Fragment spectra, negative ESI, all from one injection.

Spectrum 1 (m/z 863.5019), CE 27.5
strong (>30%): 209.1183 [C12H17O3-] 255.2330 [C16H31O2-]
medium (5-30%): 397.1352 [C15H25O12-] 71.0139 [C3H3O2-] 89.0245 [C3H5O3-] 101.0246 [C4H5O3-] 227.1290 [C12H19O4-] 415.1456 [C15H27O13-] 113.0246 [C5H5O3-] 210.1214 83.0503 [C5H7O-] 125.0245 [C6H5O3-] 379.1247 [C15H23O11-]
weak (<5%): 163.1129 [C11H15O-] 256.2366 235.0821 179.0564 85.0296
Identity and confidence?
Ion formula probably C43H75O17-. (p = 0.62).

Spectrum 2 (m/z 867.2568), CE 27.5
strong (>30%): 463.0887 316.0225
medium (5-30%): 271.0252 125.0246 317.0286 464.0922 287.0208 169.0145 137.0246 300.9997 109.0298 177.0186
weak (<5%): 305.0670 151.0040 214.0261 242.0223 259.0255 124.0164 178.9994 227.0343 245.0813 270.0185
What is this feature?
Small ions: 125.0246 C6H5O3-, 109.0298 C6H5O2-. No confident formula. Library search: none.

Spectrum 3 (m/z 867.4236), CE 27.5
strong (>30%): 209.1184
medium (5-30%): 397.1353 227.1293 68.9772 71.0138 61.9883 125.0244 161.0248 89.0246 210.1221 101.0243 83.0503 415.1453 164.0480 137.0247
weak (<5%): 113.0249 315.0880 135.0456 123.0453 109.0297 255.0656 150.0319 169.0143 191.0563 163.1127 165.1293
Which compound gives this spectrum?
Small ions: 125.0244 C6H5O3-, 101.0243 C4H5O3-, 89.0246 C3H5O3-, 83.0503 C5H7O-, 71.0138 C3H3O2-. No confident formula. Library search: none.

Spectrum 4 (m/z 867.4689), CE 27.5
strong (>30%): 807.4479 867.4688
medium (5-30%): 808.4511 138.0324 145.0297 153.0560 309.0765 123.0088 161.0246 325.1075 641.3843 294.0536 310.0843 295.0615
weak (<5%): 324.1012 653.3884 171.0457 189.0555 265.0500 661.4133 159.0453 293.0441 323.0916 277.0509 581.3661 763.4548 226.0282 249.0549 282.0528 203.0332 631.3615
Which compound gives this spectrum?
Mass differences fit C2H4O2 to 807.4479. Small ions: 153.0560 C8H9O3-. No confident formula. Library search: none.

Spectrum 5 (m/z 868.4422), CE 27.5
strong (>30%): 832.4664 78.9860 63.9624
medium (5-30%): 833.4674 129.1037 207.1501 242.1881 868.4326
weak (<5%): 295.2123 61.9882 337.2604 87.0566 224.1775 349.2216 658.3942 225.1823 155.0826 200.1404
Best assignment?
Mass differences fit HCl to 832.4664. Small ions: 129.1037 C6H13N2O-. No confident formula. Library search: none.

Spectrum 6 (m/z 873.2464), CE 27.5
strong (>30%): 721.2353 [C34H41O17- (loss of C7H4O4)] 169.0144 [C7H5O5-] 125.0246 [C6H5O3-]
medium (5-30%): 722.2386 211.0248 [C9H7O6-] 569.2238 [C27H37O13-] 271.0458 [C11H11O8-] 123.0089 107.0139 168.0067 151.0036 483.0787 [C20H19O14-]
weak (<5%): 313.0571 [C13H13O9-] 423.0558 139.0035 140.0117
Which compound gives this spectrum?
Ion formula probably C41H45O21-. (p = 0.71).

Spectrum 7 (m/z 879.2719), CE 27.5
strong (>30%): 125.0246 [C6H5O3-] 169.0144 [C7H5O5-] 879.2731 [C44H47O19- (precursor)] 355.1187 [C20H19O6-] 96.9602
medium (5-30%): 313.0568 [C13H13O9-] 413.1972 [C24H29O6-] 107.0140 465.0672 [C20H17O13-] 123.0089 356.1222 168.0065
weak (<5%): 69.0346 295.0450 61.9883 97.0297 126.0281 170.0182 337.1094 151.0037
Identity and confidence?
Ion formula probably C44H47O19-. (p = 0.60).

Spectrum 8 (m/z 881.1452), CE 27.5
strong (>30%): 96.9602 [HO4S-] 225.0075 [C6H9O7S-] 423.0605 [C15H19O12S-]
medium (5-30%): 125.0246 [C6H5O3-] 138.9708 [C2H3O5S-] 177.0194 [C9H5O4-] 136.9915 [C3H5O4S-] 79.9575 424.0646
weak (<5%): 80.9652 [HO3S-] 243.0299 169.0144 161.0246 164.9866
Best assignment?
Ion formula probably C37H37O23S-. (p = 0.63).

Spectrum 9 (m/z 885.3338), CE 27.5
strong (>30%): 885.3303 [C48H53O16- (precursor)] 649.1926 [C34H33O13-] 61.9884 181.0871 [C10H13O3-] 111.0454 [C6H7O2-] 69.0355 [C4H5O-]
medium (5-30%): 605.2039 [C33H33O11-] 703.2400 [C38H39O13- (loss of C10H14O3)] 209.0821 [C11H13O4-] 475.1396 [C27H23O8-] 449.1592 195.0661 [C10H11O4-] 659.2507 [C37H39O11-] 423.1099 [C23H19O8-] 547.1920 587.1977 [C26H35O15-] 207.0659 [C11H11O4-] 704.2457 425.1244 [C23H21O8-] 493.1503 [C27H25O9-] 113.0974 [C7H13O-] 437.1227 569.1810 [C33H29O9-] 650.1970 151.0765 [C9H11O2-] 543.2032 [C32H31O8-] 165.0924 [C10H13O2-] 397.1320 183.0672 [C9H11O4-] 427.1965 [C21H31O9-] 421.1273 405.0966 517.1472 453.1195 [C24H21O9-] 179.0715 [C10H11O3-] 798.3613
Best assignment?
Ion formula probably C48H53O16-. (p = 0.58).

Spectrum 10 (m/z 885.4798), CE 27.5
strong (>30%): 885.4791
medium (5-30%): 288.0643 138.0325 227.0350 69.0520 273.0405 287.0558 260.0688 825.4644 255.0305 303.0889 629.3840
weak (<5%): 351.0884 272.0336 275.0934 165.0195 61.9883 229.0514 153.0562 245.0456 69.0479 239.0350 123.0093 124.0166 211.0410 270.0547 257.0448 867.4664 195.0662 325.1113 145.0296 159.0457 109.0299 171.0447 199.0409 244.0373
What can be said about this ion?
Small ions: 153.0562 C8H9O3-, 109.0299 C6H5O2-. No confident formula. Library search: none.

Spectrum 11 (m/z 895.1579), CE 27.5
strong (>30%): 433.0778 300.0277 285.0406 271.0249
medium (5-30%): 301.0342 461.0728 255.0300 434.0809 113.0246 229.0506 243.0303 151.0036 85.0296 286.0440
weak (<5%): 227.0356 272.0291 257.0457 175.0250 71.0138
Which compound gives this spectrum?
Small ions: 113.0246 C5H5O3-, 85.0296 C4H5O2-. No confident formula. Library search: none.

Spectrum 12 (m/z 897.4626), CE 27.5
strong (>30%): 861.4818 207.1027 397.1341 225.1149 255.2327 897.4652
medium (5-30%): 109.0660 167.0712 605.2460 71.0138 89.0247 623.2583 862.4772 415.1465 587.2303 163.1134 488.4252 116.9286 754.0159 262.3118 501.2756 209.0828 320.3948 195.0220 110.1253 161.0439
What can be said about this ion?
Small ions: 163.1134 C11H15O-, 109.0660 C7H9O-, 89.0247 C3H5O3-, 71.0138 C3H3O2-. Possible markers: 89.0247 (lactate). No confident formula. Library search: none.

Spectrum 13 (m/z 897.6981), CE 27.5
strong (>30%): 455.3532 [C30H47O3-]
medium (5-30%): 456.3565
Annotation?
Ion formula probably C59H93O6-. (p = 0.51).

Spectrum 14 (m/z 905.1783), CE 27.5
strong (>30%): 463.0881 [C21H19O12-] 169.0144 [C7H5O5-] 300.0275 [C15H8O7-•] 125.0245 [C6H5O3-] 441.0825 [C22H17O10-] 289.0719 [C15H13O6-] 301.0345 271.0250
medium (5-30%): 255.0299 464.0904 109.0296 [C6H5O2-] 151.0034 137.0245 [C7H5O3-] 243.0295 [C13H7O5-] 245.0820 [C14H13O4-] 271.0603 151.0401 [C8H7O3-]
weak (<5%): 203.0710 [C12H11O3-] 178.9984 139.0403 290.0760 442.0861 123.0454 107.0139
Best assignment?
Ion formula probably C43H37O22-. (p = 0.59).

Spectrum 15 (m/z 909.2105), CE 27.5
strong (>30%): 447.0933 [C21H19O11-] 461.1101 [C22H21O11-] 300.0276 [C15H8O7-•] 301.0350 [C15H9O7-] 152.0116 [C7H4O4-•]
medium (5-30%): 271.0249 145.0296 [C9H5O2-] 108.0218 [C6H4O2-•] 255.0296 315.0725 [C13H15O9-] 448.0961 151.0038 153.0195 [C7H5O4-] 462.1134 109.0297 [C6H5O2-] 117.0347 [C8H5O-] 285.0405 [C15H9O6-] 178.9986
weak (<5%): 243.0301 [C13H7O5-] 179.0710 302.0380
What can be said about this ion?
Ion formula probably C43H41O22-. (p = 0.63).

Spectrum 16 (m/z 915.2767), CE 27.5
strong (>30%): 371.0982 [C16H19O10-] 121.0296 [C7H5O2-] 249.0616 [C9H13O8-]
medium (5-30%): 113.0246 [C5H5O3-] 85.0296 [C4H5O2-] 75.0088 [C2H3O3-] 71.0138 [C3H3O2-] 372.1017 99.0088 [C4H3O3-]
weak (<5%): 95.0140 [C5H3O2-] 87.0087 231.0507
What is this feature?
Ion formula probably C40H51O24-. (p = 0.69).

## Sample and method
Species named by the depositors: Callistemon rigidus
Mass spectrometer: Q Exactive
Project: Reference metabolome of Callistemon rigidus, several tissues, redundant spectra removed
